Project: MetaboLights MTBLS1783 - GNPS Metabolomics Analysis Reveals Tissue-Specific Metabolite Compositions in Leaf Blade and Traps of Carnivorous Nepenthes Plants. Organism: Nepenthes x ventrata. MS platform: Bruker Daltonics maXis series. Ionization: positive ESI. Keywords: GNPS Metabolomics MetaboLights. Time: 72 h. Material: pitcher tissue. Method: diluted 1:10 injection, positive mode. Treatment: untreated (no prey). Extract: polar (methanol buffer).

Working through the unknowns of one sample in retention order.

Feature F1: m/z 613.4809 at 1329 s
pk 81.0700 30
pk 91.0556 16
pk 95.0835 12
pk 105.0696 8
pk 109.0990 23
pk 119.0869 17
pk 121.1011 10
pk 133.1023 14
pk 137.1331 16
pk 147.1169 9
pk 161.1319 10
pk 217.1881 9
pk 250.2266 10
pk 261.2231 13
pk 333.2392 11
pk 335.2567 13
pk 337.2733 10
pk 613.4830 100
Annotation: Ion formula probably C39H65O5+. This scan alone may not settle the call.

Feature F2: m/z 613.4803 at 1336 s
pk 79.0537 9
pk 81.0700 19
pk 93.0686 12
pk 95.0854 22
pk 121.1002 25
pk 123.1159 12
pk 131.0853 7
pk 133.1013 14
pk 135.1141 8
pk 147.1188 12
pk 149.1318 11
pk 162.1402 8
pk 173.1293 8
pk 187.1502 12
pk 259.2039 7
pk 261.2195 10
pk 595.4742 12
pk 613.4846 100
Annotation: Ion formula probably C39H65O5+.
Peak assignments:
  613.4846: C39H65O5+ precursor
  595.4742: C39H63O4+ (H2O lost)
  261.2195: C18H29O+
  259.2039: C18H27O+
  162.1402: C12H18+•
  149.1318: C11H17+
  133.1013: C10H13+
  131.0853: C10H11+
  123.1159: C9H15+
  121.1002: C9H13+
  95.0854: C7H11+
  93.0686: C7H9+
  81.0700: C6H9+
  79.0537: C6H7+

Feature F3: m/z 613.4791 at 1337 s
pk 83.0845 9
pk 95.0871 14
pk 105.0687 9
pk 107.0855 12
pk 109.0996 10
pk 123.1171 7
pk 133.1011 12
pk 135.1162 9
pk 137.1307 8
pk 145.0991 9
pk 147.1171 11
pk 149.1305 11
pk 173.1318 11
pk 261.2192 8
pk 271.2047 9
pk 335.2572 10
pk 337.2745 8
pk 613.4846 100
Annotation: Ion formula probably C39H65O5+.
Peak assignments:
  613.4846: C39H65O5+ precursor
  337.2745: C21H37O3+
  335.2572: C21H35O3+
  271.2047: C19H27O+
  261.2192: C18H29O+
  173.1318: C13H17+
  147.1171: C11H15+
  135.1162: C10H15+
  133.1011: C10H13+
  123.1171: C9H15+
  107.0855: C8H11+
  105.0687: C8H9+
  83.0845: C6H11+

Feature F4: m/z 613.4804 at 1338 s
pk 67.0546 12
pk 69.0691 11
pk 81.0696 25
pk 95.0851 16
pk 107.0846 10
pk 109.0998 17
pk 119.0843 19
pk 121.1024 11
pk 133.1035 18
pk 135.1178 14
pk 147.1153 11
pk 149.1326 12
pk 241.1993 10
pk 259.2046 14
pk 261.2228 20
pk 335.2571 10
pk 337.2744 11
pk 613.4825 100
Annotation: Ion C39H65O5+, likely [M+H]+ of C39H64O5; structure open. Likely class: Glycerolipids.
Peak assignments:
  613.4825: C39H65O5+ precursor
  337.2744: C21H37O3+
  335.2571: C21H35O3+
  261.2228: C18H29O+
  259.2046: C18H27O+
  149.1326: C11H17+
  147.1153: C11H15+
  135.1178: C10H15+
  119.0843: C9H11+
  109.0998: C8H13+
  107.0846: C8H11+
  95.0851: C7H11+
  81.0696: C6H9+
  69.0691: C5H9+
  67.0546: C5H7+

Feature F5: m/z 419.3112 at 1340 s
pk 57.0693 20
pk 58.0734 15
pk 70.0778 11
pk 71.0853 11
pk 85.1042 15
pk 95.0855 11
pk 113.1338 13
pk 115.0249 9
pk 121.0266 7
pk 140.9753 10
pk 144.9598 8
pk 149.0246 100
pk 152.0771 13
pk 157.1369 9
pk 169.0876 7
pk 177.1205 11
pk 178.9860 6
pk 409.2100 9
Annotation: Ion C26H43O4+, likely [M+H]+ of C26H42O4; structure open.

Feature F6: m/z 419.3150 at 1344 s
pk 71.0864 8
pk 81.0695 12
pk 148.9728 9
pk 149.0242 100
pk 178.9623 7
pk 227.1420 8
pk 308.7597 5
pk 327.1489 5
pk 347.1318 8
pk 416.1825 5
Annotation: Likely Diisononyl phthalate, CC(C)CCCCCCOC(=O)c1ccccc1C(=O)OCCCCCCC(C)C or a close isomer (C26H42O4, [M+H]+). Likely class: Benzene and substituted derivatives.
Peak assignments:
  227.1420: C16H19O+ (C10H24O3 lost)
  149.0242: C8H5O3+
  81.0695: C6H9+
  71.0864: C5H11+
Ranked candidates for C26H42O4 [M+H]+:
  Octyl decyl phthalate, CCCCCCCCCCOC(=O)c1ccccc1C(=O)OCCCCCCCC, p=9%
  Dinonyl phthalate, CCCCCCCCCOC(=O)c1ccccc1C(=O)OCCCCCCCCC, p=4%
  Diisononyl phthalate, CC(C)CCCCCCOC(=O)c1ccccc1C(=O)OCCCCCCC(C)C, p=4%
  not listed, p=83%

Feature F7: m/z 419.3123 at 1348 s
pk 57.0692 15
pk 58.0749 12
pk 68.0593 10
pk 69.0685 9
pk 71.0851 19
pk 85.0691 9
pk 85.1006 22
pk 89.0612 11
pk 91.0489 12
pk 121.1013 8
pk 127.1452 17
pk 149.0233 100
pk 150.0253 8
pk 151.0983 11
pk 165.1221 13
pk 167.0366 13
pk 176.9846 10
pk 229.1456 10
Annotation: Ion formula C26H43O4+; adduct and structure open. This scan alone may not settle the call.
Peak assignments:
  149.0233: C8H5O3+
  121.1013: C9H13+
  85.1006: C6H13+
  71.0851: C5H11+
  69.0685: C5H9+
  57.0692: C4H9+

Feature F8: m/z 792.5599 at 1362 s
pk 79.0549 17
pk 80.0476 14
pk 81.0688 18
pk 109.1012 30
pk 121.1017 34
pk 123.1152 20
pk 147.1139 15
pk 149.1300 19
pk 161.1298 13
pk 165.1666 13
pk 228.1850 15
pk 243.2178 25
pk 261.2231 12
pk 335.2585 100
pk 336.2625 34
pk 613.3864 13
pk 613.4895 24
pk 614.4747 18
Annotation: Ion formula probably C45H78NO10+.
Peak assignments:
  614.4747: C38H64NO5+ (C7H14O5 lost)
  335.2585: C21H35O3+
  228.1850: C17H24+•
  121.1017: C9H13+
  109.1012: C8H13+
  81.0688: C6H9+
  79.0549: C6H7+

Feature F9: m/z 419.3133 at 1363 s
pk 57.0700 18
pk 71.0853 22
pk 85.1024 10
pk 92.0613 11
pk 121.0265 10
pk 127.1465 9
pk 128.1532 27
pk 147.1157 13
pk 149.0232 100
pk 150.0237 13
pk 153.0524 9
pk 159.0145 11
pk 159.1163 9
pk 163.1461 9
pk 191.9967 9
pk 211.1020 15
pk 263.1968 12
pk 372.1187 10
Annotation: Ion C26H43O4+, likely [M+H]+ of C26H42O4; structure open. Likely class: Benzene and substituted derivatives.
Peak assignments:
  159.1163: C12H15+
  149.0232: C8H5O3+
  147.1157: C11H15+
  92.0613: C7H8+•
  71.0853: C5H11+
  57.0700: C4H9+
Ranked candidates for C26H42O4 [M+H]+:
  Diisononyl phthalate, CC(C)CCCCCCOC(=O)c1ccccc1C(=O)OCCCCCCC(C)C, p=26%
  Octyl decyl phthalate, CCCCCCCCCCOC(=O)c1ccccc1C(=O)OCCCCCCCC, p=5%
  not listed, p=69%

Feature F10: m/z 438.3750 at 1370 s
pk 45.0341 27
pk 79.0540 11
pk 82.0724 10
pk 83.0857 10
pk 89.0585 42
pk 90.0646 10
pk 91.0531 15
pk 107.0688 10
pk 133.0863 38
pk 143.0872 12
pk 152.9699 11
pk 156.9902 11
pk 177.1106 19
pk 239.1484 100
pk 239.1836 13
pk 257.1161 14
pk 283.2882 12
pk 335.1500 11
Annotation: Ion formula probably C23H52NO6+. This scan alone may not settle the call.
Peak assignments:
  239.1484: C10H23O6+ (C13H29N lost)
  107.0688: C4H11O3+
  91.0531: C7H7+
  83.0857: C6H11+
  79.0540: C6H7+
  45.0341: C2H5O+
Ranked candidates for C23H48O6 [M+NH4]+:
  2-[2-[2-[2-(2-tridecoxyethoxy)ethoxy]ethoxy]ethoxy]ethanol, CCCCCCCCCCCCCOCCOCCOCCOCCOCCO, p=24%
  CCCCCCCCCC(CCC)OCCOCCOCCOCCOCCO, p=3%
  not listed, p=73%

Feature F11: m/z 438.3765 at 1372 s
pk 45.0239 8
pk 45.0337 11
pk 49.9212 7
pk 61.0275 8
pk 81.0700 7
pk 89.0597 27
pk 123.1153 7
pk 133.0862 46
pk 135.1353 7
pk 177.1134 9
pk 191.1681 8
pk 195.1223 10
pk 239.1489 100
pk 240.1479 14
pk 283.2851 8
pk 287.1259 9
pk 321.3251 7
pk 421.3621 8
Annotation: Ion C23H52NO6+, likely [M+NH4]+ of C23H48O6; structure open. This scan alone may not settle the call.
Peak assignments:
  239.1489: C10H23O6+ (C13H29N lost)
  195.1223: C8H19O5+
  81.0700: C6H9+
  61.0275: C2H5O2+
  45.0337: C2H5O+
Ranked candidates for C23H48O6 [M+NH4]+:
  2-[2-[2-[2-(2-tridecoxyethoxy)ethoxy]ethoxy]ethoxy]ethanol, CCCCCCCCCCCCCOCCOCCOCCOCCOCCO, p=25%
  not listed, p=75%

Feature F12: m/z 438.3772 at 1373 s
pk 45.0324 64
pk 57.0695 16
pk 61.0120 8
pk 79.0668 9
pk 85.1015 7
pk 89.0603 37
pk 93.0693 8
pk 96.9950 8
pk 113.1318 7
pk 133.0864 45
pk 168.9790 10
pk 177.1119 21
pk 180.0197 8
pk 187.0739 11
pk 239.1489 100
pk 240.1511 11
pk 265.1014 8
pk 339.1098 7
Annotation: Ion formula probably C23H52NO6+. Likely class: Organooxygen compounds.
Peak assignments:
  239.1489: C10H23O6+ (C13H29N lost)
  113.1318: C8H17+
  93.0693: C7H9+
  85.1015: C6H13+
  57.0695: C4H9+
  45.0324: C2H5O+
Ranked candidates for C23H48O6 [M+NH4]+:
  2-[2-[2-[2-(2-tridecoxyethoxy)ethoxy]ethoxy]ethoxy]ethanol, CCCCCCCCCCCCCOCCOCCOCCOCCOCCO, p=30%
  not listed, p=70%

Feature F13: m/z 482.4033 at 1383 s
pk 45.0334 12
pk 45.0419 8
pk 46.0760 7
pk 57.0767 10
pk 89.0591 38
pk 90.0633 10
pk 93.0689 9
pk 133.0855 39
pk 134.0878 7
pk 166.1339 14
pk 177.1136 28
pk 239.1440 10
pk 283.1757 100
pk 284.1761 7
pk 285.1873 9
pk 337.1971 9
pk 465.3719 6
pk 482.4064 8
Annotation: Ion formula probably C25H56NO7+. Likely class: Organooxygen compounds.
Peak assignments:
  482.4064: C25H56NO7+ precursor
  283.1757: C12H27O7+ (C13H29N lost)
  93.0689: C7H9+
  45.0334: C2H5O+

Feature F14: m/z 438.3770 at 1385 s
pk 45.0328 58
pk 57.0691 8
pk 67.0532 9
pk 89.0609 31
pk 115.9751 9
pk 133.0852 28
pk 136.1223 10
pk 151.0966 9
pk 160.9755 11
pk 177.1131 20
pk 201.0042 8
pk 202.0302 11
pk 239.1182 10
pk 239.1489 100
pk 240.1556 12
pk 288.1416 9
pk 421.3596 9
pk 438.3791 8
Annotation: Ion formula probably C23H52NO6+.
Peak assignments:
  438.3791: C23H52NO6+ precursor
  239.1489: C10H23O6+ (C13H29N lost)
  151.0966: C6H15O4+
  67.0532: C5H7+
  57.0691: C4H9+
  45.0328: C2H5O+
Ranked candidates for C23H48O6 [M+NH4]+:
  2-[2-[2-[2-(2-tridecoxyethoxy)ethoxy]ethoxy]ethoxy]ethanol, CCCCCCCCCCCCCOCCOCCOCCOCCOCCO, p=30%
  not listed, p=70%

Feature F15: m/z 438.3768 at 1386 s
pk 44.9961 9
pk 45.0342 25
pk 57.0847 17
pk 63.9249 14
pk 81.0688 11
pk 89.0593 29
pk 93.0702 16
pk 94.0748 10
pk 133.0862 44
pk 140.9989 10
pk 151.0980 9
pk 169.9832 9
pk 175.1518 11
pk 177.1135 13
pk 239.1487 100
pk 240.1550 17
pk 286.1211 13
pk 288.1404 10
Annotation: Ion formula probably C23H52NO6+. This scan alone may not settle the call.
Peak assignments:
  239.1487: C10H23O6+ (C13H29N lost)
  93.0702: C7H9+
  81.0688: C6H9+
  45.0342: C2H5O+
  44.9961: CHO2+
Ranked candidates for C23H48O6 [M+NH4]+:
  2-[2-[2-[2-(2-tridecoxyethoxy)ethoxy]ethoxy]ethoxy]ethanol, CCCCCCCCCCCCCOCCOCCOCCOCCOCCO, p=24%
  not listed, p=76%

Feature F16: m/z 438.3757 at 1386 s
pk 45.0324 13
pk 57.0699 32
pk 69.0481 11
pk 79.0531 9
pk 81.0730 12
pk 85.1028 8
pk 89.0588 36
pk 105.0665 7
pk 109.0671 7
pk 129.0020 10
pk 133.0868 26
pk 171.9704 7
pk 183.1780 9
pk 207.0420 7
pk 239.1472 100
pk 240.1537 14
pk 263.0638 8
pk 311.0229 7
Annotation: Ion C23H52NO6+, likely [M+NH4]+ of C23H48O6; structure open. This scan alone may not settle the call.
Peak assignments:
  239.1472: C10H23O6+ (C13H29N lost)
  79.0531: C6H7+
  57.0699: C4H9+
  45.0324: C2H5O+
Ranked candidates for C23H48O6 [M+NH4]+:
  2-[2-[2-[2-(2-tridecoxyethoxy)ethoxy]ethoxy]ethoxy]ethanol, CCCCCCCCCCCCCOCCOCCOCCOCCOCCO, p=25%
  not listed, p=75%

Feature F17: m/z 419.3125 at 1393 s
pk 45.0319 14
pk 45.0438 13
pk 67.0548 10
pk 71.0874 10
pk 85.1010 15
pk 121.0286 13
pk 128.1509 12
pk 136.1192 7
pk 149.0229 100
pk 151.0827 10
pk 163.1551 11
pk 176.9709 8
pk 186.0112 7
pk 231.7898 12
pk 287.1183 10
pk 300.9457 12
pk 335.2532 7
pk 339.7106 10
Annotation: Ion C26H43O4+, likely [M+H]+ of C26H42O4; structure open. Likely class: Benzene and substituted derivatives.
Peak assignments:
  149.0229: C8H5O3+
  121.0286: C7H5O2+
  85.1010: C6H13+
  67.0548: C5H7+

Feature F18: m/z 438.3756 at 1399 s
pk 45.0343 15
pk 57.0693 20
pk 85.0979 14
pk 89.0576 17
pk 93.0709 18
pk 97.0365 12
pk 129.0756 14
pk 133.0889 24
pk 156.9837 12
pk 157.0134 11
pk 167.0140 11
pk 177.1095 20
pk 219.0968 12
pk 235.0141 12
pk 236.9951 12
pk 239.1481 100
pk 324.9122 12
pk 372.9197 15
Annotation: Ion formula probably C23H52NO6+.

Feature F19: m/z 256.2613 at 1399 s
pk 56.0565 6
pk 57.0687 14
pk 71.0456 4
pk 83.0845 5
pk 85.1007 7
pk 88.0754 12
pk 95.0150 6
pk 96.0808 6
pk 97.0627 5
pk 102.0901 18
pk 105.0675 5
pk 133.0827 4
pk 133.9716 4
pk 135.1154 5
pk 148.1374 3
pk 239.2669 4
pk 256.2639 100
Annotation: Ion C16H34NO+, likely [M+H]+ of C16H33NO; structure open. Likely class: Fatty Acyls.
Peak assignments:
  256.2639: C16H34NO+ precursor
  135.1154: C10H15+ (C6H19NO lost)
  102.0901: C5H12NO+ (C11H22 lost)
  96.0808: C6H10N+ (C10H24O lost)
  88.0754: C4H10NO+ (C12H24 lost)
  85.1007: C6H13+ (C10H21NO lost)
  83.0845: C6H11+ (C10H23NO lost)
  57.0687: C4H9+ (C12H25NO lost)
Ranked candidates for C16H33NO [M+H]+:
  Palmitamide, CCCCCCCCCCCCCCCC(N)=O, p=23%
  not listed, p=77%

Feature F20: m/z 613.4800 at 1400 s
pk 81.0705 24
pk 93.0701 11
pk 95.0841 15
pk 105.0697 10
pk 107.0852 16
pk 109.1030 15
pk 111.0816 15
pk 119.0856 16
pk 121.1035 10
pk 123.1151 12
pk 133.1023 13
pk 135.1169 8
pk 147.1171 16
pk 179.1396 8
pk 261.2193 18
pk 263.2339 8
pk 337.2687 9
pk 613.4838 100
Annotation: Ion formula probably C39H65O5+.
Peak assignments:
  613.4838: C39H65O5+ precursor
  261.2193: C18H29O+
  147.1171: C11H15+
  135.1169: C10H15+
  119.0856: C9H11+
  107.0852: C8H11+
  105.0697: C8H9+
  95.0841: C7H11+
  93.0701: C7H9+
  81.0705: C6H9+

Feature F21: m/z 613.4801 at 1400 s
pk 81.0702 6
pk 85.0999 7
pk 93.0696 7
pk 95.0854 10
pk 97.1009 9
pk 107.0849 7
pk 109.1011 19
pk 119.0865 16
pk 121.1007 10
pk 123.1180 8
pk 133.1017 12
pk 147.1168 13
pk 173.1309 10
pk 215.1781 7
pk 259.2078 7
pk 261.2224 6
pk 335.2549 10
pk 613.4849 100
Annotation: Ion C39H65O5+, likely [M+H]+ of C39H64O5; structure open. Likely class: Glycerolipids.
Peak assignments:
  613.4849: C39H65O5+ precursor
  335.2549: C21H35O3+
  261.2224: C18H29O+
  215.1781: C16H23+
  173.1309: C13H17+
  147.1168: C11H15+
  133.1017: C10H13+
  121.1007: C9H13+
  119.0865: C9H11+
  109.1011: C8H13+
  107.0849: C8H11+
  97.1009: C7H13+
  95.0854: C7H11+
  93.0696: C7H9+
  85.0999: C6H13+
  81.0702: C6H9+

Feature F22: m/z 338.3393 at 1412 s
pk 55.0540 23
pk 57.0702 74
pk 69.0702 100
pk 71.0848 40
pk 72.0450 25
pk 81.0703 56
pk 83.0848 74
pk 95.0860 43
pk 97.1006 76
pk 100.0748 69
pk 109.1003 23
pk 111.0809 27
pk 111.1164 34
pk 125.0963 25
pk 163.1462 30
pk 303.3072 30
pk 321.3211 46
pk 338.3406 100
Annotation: Ion formula probably C22H44NO+.
Peak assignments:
  338.3406: C22H44NO+ precursor
  125.0963: C8H13O+
  111.1164: C8H15+
  111.0809: C7H11O+
  109.1003: C8H13+
  100.0748: C5H10NO+
  97.1006: C7H13+
  95.0860: C7H11+
  83.0848: C6H11+
  81.0703: C6H9+
  72.0450: C3H6NO+
  71.0848: C5H11+
  69.0702: C5H9+
  57.0702: C4H9+
  55.0540: C4H7+

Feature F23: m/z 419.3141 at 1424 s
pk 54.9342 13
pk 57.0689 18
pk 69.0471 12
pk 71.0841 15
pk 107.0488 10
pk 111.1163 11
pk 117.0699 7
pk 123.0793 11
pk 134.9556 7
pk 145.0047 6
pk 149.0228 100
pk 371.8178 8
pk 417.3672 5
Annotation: Ion C26H43O4+, likely [M+H]+ of C26H42O4; structure open. Likely class: Benzene and substituted derivatives.
Peak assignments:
  149.0228: C8H5O3+
  123.0793: C8H11O+
  117.0699: C9H9+
  111.1163: C8H15+
  107.0488: C7H7O+
  57.0689: C4H9+
Ranked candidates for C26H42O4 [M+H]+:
  Octyl decyl phthalate, CCCCCCCCCCOC(=O)c1ccccc1C(=O)OCCCCCCCC, p=13%
  1-O-heptyl 2-O-undecyl benzene-1,2-dicarboxylate, CCCCCCCCCCCOC(=O)c1ccccc1C(=O)OCCCCCCC, p=4%
  Dinonyl phthalate, CCCCCCCCCOC(=O)c1ccccc1C(=O)OCCCCCCCCC, p=4%
  not listed, p=79%

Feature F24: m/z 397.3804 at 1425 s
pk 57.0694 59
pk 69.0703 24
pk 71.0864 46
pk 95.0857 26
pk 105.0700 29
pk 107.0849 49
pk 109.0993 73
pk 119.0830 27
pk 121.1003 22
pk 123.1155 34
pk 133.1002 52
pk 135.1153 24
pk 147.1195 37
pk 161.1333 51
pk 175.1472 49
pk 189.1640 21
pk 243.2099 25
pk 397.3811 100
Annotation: Ion formula probably C29H49+.
Peak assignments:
  397.3811: C29H49+ precursor
  243.2099: C18H27+ (C11H22 lost)
  189.1640: C14H21+
  175.1472: C13H19+
  161.1333: C12H17+
  135.1153: C10H15+
  133.1002: C10H13+
  123.1155: C9H15+
  121.1003: C9H13+
  107.0849: C8H11+
  105.0700: C8H9+
  95.0857: C7H11+
  71.0864: C5H11+
  69.0703: C5H9+
  57.0694: C4H9+

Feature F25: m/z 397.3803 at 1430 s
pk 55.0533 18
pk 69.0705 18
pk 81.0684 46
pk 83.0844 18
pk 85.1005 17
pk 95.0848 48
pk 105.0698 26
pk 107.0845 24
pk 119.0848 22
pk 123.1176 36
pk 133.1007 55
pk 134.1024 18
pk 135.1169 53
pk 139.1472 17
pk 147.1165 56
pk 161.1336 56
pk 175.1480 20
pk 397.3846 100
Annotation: Ion formula probably C29H49+.
Peak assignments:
  397.3846: C29H49+ precursor
  175.1480: C13H19+
  147.1165: C11H15+
  139.1472: C10H19+
  135.1169: C10H15+
  133.1007: C10H13+
  123.1176: C9H15+
  119.0848: C9H11+
  107.0845: C8H11+
  105.0698: C8H9+
  95.0848: C7H11+
  85.1005: C6H13+
  83.0844: C6H11+
  69.0705: C5H9+
  55.0533: C4H7+
Ranked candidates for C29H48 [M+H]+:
  CCC(CCC(C)C1CCC2C3CC=C4C=CCCC4(C)C3CCC12C)C(C)C, p=5%
  CCC(CCC(C)C1CCC2C3C=CC4=CCCCC4(C)C3CCC12C)C(C)C, p=4%
  CC(C)C(C)C=CCC(C)C1CCC2C3CC=C4CCCCC4(C)C3CCC12C, p=3%
  not listed, p=88%
